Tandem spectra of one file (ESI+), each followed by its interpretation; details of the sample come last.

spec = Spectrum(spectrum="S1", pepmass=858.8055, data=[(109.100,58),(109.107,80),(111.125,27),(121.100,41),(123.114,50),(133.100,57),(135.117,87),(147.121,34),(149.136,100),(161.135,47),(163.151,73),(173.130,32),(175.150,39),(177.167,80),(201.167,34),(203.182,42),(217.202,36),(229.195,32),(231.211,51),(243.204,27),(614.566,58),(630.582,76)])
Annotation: Ion formula probably C59H104NO2+. This scan alone may not settle the call. Some main peaks are unassigned, so the spectrum may be mixed. Retention 593 s. CE 20.

spec = Spectrum(spectrum="S2", pepmass=858.8077, data=[(105.071,23,"C8H9+"),(107.085,45,"C8H11+"),(109.103,100,"C8H13+"),(119.087,31,"C9H11+"),(121.100,61,"C9H13+"),(123.120,41),(135.120,61),(137.133,27,"C10H17+"),(147.119,80),(149.132,75,"C11H17+"),(161.134,36,"C12H17+"),(163.156,56),(173.133,39,"C13H17+"),(175.149,54,"C13H19+"),(191.177,27),(203.179,44,"C15H23+"),(231.210,24,"C17H27+"),(247.246,24),(283.248,32),(365.312,36),(613.553,46),(613.595,90,"C42H77O2+")])
Annotation: Ion formula probably C59H104NO2+. This scan alone may not settle the call. Retention 593 s. CE 20.

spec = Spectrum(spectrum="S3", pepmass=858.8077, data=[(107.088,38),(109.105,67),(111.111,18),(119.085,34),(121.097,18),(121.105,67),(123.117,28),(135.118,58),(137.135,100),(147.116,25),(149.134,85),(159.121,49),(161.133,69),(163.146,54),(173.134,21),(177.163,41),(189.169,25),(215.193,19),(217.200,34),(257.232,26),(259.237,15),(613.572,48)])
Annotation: Ion formula probably C59H104NO2+. This scan alone may not settle the call. Some main peaks are unassigned, so the spectrum may be mixed. Retention 593 s. CE 20.

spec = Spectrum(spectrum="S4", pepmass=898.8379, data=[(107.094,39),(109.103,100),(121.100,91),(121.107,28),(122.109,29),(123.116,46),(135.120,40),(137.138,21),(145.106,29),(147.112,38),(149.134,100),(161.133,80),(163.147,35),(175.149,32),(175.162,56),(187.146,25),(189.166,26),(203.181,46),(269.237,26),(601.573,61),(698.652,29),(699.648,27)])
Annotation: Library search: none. Formula: undetermined. By mass alone: 161.133 C12H17+, 149.134 C11H17+, 109.103 C8H13+. Retention 594 s. CE 20.

spec = Spectrum(spectrum="S5", pepmass=858.8064, data=[(107.088,23),(109.102,91,"C8H13+"),(121.103,29,"C9H13+"),(123.119,59,"C9H15+"),(133.097,19),(135.117,32,"C10H15+"),(137.137,16),(147.121,15),(149.133,100,"C11H17+"),(159.115,15,"C12H15+"),(161.138,14),(163.147,57,"C12H19+"),(175.141,17),(175.152,32),(189.171,20),(191.182,18),(201.166,14,"C15H21+"),(203.187,28),(219.201,45),(257.226,23,"C19H29+"),(615.567,14),(630.597,15,"C45H76N+")])
Annotation: Ion formula probably C59H104NO2+. This scan alone may not settle the call. Retention 594 s. CE 20.

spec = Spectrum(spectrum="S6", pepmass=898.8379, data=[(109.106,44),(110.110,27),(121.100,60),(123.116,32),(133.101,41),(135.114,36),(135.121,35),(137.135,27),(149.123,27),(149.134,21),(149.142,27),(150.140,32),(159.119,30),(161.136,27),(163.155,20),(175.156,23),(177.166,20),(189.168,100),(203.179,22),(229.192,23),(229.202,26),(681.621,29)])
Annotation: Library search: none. Formula: undetermined. By mass alone: 163.155 C6H19N4O+, 149.134 C11H17+. Retention 594 s. CE 20.

spec = Spectrum(spectrum="S7", pepmass=858.8058, data=[(107.084,71,"C8H11+"),(109.104,79),(121.103,49,"C9H13+"),(123.115,64,"C9H15+"),(135.117,58,"C10H15+"),(147.121,35),(149.135,100),(161.133,61,"C12H17+"),(163.151,31),(175.153,50),(177.167,24),(189.167,23),(201.166,21,"C15H21+"),(203.182,44),(215.183,32),(217.192,27),(229.195,26,"C17H25+"),(231.210,20,"C17H27+"),(255.216,22),(613.563,83),(614.576,30),(630.590,27,"C45H76N+")])
Annotation: Ion formula probably C59H104NO2+. This scan alone may not settle the call. Retention 595 s. CE 20.

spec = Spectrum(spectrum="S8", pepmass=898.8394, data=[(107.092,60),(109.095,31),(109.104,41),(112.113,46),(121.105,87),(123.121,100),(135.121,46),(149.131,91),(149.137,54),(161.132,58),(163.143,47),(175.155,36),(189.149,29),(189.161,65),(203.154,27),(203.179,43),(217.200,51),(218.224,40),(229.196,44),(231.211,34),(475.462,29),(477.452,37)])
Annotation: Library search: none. Formula: undetermined. By mass alone: 112.113 C7H14N+. Retention 595 s. CE 20.

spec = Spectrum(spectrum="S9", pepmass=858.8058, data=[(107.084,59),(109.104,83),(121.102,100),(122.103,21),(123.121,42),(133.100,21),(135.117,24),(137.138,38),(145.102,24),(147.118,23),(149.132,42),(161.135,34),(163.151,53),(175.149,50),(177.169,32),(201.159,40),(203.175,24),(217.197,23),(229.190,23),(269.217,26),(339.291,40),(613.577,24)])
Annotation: Ion formula probably C59H104NO2+. This scan alone may not settle the call. Some main peaks are unassigned, so the spectrum may be mixed. Retention 595 s. CE 20.

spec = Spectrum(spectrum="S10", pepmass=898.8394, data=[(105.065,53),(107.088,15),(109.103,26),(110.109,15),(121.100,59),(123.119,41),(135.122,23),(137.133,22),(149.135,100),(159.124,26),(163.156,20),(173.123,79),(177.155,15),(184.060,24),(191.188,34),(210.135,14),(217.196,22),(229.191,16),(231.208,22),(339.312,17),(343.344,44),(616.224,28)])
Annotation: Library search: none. Formula: undetermined. By mass alone: 163.156 C6H19N4O+. Retention 595 s. CE 20.

spec = Spectrum(spectrum="S11", pepmass=858.8058, data=[(105.075,20),(107.084,31,"C8H11+"),(109.103,82),(121.098,21),(121.106,34),(123.117,100,"C9H15+"),(133.102,36,"C10H13+"),(135.116,31,"C10H15+"),(137.131,34,"C10H17+"),(147.117,52,"C11H15+"),(149.131,59,"C11H17+"),(159.125,27),(163.149,25,"C12H19+"),(173.135,41),(177.160,54),(191.180,25,"C14H23+"),(203.182,34),(217.198,37),(243.178,37),(271.223,23),(613.572,60,"C45H73+"),(630.605,26)])
Annotation: Ion formula probably C59H104NO2+. This scan alone may not settle the call. Retention 596 s. CE 20.

spec = Spectrum(spectrum="S12", pepmass=858.8058, data=[(107.087,30,"C8H11+"),(109.091,19),(109.100,55,"C8H13+"),(121.099,30),(121.105,42),(123.117,36,"C9H15+"),(133.097,22),(135.117,56,"C10H15+"),(137.134,34),(149.133,100,"C11H17+"),(161.133,37,"C12H17+"),(163.153,30),(175.152,24),(177.166,19,"C13H21+"),(189.166,28),(191.180,19,"C14H23+"),(203.179,45,"C15H23+"),(217.197,24,"C16H25+"),(231.217,24),(327.306,25,"C24H39+"),(613.570,24,"C45H73+"),(858.808,27,"precursor")])
Annotation: Ion formula probably C59H104NO2+. This scan alone may not settle the call. Retention 596 s. CE 20.

spec = Spectrum(spectrum="S13", pepmass=858.8064, data=[(107.087,43,"C8H11+"),(109.103,78,"C8H13+"),(121.106,80),(123.119,90),(125.137,18),(133.103,23),(135.117,49,"C10H15+"),(137.133,39,"C10H17+"),(145.101,18,"C11H13+"),(149.137,59),(159.118,26,"C12H15+"),(163.149,56,"C12H19+"),(175.154,33),(187.154,26),(189.163,47,"C14H21+"),(203.188,36),(217.194,16,"C16H25+"),(217.203,20),(613.568,100,"C45H73+"),(613.615,23),(614.578,24),(630.522,20)])
Annotation: Ion formula probably C59H104NO2+. This scan alone may not settle the call. Retention 596 s. CE 20.

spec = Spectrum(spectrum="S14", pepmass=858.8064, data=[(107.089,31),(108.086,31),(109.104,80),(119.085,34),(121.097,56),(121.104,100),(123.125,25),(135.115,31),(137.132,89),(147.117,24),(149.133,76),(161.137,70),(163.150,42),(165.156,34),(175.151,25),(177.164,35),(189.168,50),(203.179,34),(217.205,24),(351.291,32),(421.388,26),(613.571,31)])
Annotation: Ion formula probably C59H104NO2+. This scan alone may not settle the call. Some main peaks are unassigned, so the spectrum may be mixed. Retention 596 s. CE 20.

spec = Spectrum(spectrum="S15", pepmass=858.8042, data=[(107.085,47,"C8H11+"),(109.101,100,"C8H13+"),(121.104,58),(135.118,57,"C10H15+"),(137.133,53,"C10H17+"),(147.122,37),(149.124,69),(159.118,44,"C12H15+"),(161.138,39),(162.126,29,"C11H16N+"),(163.142,40),(163.161,68),(177.164,56,"C13H21+"),(203.180,36,"C15H23+"),(217.187,38),(231.213,35,"C17H27+"),(395.334,48,"C28H43O+"),(500.324,28),(613.574,37,"C45H73+"),(614.583,37,"C41H76NO2+"),(630.605,37),(797.793,29,"C58H101+ (loss of CH3NO2)")])
Annotation: Ion formula probably C59H104NO2+. This scan alone may not settle the call. Retention 597 s. CE 20.

spec = Spectrum(spectrum="S16", pepmass=858.8042, data=[(109.101,46,"C8H13+"),(121.101,62,"C9H13+"),(123.121,48),(133.101,100,"C10H13+"),(135.116,71,"C10H15+"),(137.135,49),(147.115,36,"C11H15+"),(149.130,45),(149.139,26),(161.129,36),(163.143,58),(165.169,26),(175.148,29,"C13H19+"),(177.165,27,"C13H21+"),(189.168,40),(203.175,26),(231.211,26,"C17H27+"),(257.212,35),(259.240,30,"C19H31+"),(272.235,38,"C19H30N+"),(613.579,97),(630.594,48,"C45H76N+")])
Annotation: Ion formula probably C59H104NO2+. This scan alone may not settle the call. Retention 597 s. CE 20.

spec = Spectrum(spectrum="S17", pepmass=858.8062, data=[(107.086,36,"C8H11+"),(109.099,28),(109.104,28),(121.102,100,"C9H13+"),(123.113,34),(123.121,79),(133.105,42),(135.114,77),(147.117,58,"C11H15+"),(149.132,99,"C11H17+"),(159.118,28,"C12H15+"),(161.131,65,"C12H17+"),(163.141,27),(165.159,68),(173.135,29),(175.150,35),(189.162,41,"C14H21+"),(219.211,27,"C16H27+"),(227.169,26),(557.522,32),(613.578,45),(630.617,46,"C42H80NO2+")])
Annotation: Ion formula probably C59H104NO2+. This scan alone may not settle the call. Retention 597 s. CE 20.

spec = Spectrum(spectrum="S18", pepmass=858.8062, data=[(109.103,46,"C8H13+"),(111.117,33,"C8H15+"),(121.101,69,"C9H13+"),(123.120,61),(135.118,31,"C10H15+"),(149.136,68),(150.141,38),(161.132,52,"C12H17+"),(163.150,51,"C12H19+"),(164.152,23),(173.118,80),(173.145,25),(175.149,23,"C13H19+"),(177.166,23),(189.164,39,"C14H21+"),(215.187,42),(246.245,49,"C14H32NO2+"),(259.255,27),(337.293,43),(613.573,100,"C45H73+"),(614.574,42),(614.631,33)])
Annotation: Ion formula probably C59H104NO2+. This scan alone may not settle the call. Retention 598 s. CE 20.

spec = Spectrum(spectrum="S19", pepmass=858.8029, data=[(107.089,25),(109.102,100,"C8H13+"),(119.084,15),(121.100,15,"C9H13+"),(123.113,38),(124.116,25),(137.131,19,"C10H17+"),(137.140,23),(145.101,28,"C11H13+"),(145.924,37),(149.131,53,"C11H17+"),(163.156,36),(173.128,14),(175.146,25,"C13H19+"),(175.154,15),(177.159,47),(191.180,14,"C14H23+"),(201.163,15,"C15H21+"),(231.215,22),(613.575,38,"C45H73+"),(630.597,16,"C45H76N+"),(631.601,20)])
Annotation: Tentatively the lipid CE 32:4 (C59H100O2, [M+NH4]+). This scan alone may not settle the call. Retention 598 s. CE 20.

spec = Spectrum(spectrum="S20", pepmass=858.8029, data=[(107.086,100,"C8H11+"),(109.098,47),(121.102,78,"C9H13+"),(123.120,42),(135.116,35,"C10H15+"),(137.127,35),(137.134,39,"C10H17+"),(147.119,49),(149.134,47,"C11H17+"),(163.149,37,"C12H19+"),(163.157,68),(177.165,55,"C13H21+"),(189.168,47),(190.166,38),(191.178,39,"C14H23+"),(201.162,34,"C15H21+"),(229.195,38,"C17H25+"),(257.222,89),(269.217,37),(313.295,69),(613.564,80,"C45H73+"),(631.554,39)])
Annotation: Ion formula probably C59H104NO2+. This scan alone may not settle the call. Retention 598 s. CE 20.

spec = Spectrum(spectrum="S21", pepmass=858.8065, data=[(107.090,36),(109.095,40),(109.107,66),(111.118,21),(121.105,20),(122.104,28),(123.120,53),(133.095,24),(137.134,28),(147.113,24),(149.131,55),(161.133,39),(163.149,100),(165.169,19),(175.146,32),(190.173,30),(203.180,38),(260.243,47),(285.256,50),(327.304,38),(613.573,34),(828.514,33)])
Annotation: Ion formula probably C59H104NO2+. This scan alone may not settle the call. Some main peaks are unassigned, so the spectrum may be mixed. Retention 599 s. CE 20.

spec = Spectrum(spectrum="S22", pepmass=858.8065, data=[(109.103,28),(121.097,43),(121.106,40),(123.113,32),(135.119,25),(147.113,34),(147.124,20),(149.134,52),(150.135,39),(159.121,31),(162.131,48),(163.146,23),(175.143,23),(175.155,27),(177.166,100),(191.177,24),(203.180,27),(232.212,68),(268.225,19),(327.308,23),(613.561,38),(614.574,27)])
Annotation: Ion formula probably C59H104NO2+. This scan alone may not settle the call. Some main peaks are unassigned, so the spectrum may be mixed. Retention 599 s. CE 20.

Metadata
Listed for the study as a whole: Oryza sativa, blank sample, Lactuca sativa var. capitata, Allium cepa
Instrument: Waters Xevo G2 Q-Tof
Run details: growth med: soil (promix and vermiculite); tissue: leaf, stem; cultivar: Fresh red
Title: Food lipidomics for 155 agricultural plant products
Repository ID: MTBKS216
